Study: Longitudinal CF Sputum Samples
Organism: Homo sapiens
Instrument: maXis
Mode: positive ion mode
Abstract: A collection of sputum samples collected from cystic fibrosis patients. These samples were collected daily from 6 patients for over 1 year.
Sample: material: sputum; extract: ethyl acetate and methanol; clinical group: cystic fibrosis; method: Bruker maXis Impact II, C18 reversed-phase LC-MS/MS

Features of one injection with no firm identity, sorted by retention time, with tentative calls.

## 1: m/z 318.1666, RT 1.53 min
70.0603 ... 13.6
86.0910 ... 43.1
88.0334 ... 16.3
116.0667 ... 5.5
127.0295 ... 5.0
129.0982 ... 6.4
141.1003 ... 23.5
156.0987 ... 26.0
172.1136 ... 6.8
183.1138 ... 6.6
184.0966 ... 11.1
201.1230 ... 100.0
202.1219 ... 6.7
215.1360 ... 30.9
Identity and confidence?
Ion formula C13H24N3O6+; adduct and structure open. This scan alone may not settle the call.

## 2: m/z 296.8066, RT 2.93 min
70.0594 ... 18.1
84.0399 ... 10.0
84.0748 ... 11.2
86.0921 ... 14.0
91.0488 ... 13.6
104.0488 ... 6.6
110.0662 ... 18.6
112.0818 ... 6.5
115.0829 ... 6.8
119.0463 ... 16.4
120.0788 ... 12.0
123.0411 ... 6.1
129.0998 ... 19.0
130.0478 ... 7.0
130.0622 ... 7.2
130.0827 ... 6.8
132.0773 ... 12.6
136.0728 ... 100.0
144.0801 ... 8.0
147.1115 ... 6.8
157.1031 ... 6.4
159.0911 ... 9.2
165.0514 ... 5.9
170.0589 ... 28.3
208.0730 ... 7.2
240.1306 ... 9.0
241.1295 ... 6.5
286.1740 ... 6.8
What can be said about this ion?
No confident match or formula.

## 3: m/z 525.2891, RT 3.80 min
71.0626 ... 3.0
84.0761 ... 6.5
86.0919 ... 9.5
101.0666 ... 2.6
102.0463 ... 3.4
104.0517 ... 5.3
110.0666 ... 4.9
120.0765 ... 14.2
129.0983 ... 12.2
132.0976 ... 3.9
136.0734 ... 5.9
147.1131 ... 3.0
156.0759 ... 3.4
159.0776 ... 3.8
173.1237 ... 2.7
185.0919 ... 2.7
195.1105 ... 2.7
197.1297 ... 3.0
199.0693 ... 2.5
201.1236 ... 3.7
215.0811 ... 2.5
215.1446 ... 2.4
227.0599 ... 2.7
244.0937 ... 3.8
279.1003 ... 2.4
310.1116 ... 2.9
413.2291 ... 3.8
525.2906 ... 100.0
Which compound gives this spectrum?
Ion formula C22H46NaO12+; adduct and structure open. Another ion of the same compound would help confirm this.

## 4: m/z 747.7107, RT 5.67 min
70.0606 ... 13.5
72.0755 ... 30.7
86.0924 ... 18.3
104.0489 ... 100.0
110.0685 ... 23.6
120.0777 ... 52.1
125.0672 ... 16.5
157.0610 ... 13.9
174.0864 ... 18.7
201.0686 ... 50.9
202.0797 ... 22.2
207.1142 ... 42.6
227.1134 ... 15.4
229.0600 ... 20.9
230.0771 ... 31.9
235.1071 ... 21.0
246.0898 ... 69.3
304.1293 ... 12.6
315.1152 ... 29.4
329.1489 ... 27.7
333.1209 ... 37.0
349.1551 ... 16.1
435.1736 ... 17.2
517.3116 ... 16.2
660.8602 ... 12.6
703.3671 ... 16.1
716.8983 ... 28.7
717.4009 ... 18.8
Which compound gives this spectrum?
Fragments with one fitting formula: 174.0864 C6H12N3O3+, 104.0489 C7H6N+.

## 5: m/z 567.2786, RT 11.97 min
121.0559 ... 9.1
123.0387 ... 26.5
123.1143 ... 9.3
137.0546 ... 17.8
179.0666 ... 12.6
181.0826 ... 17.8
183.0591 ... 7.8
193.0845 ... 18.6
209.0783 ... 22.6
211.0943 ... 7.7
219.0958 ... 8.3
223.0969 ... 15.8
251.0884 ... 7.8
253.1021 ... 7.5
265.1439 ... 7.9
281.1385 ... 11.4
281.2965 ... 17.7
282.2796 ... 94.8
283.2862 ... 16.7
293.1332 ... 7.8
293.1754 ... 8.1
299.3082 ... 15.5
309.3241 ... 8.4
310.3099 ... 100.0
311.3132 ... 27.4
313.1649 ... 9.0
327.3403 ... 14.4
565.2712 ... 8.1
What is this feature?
Tentative composition C29H43O11+. This spectrum alone may not be enough to confirm it. Much of the strong signal is not assigned to this ion.
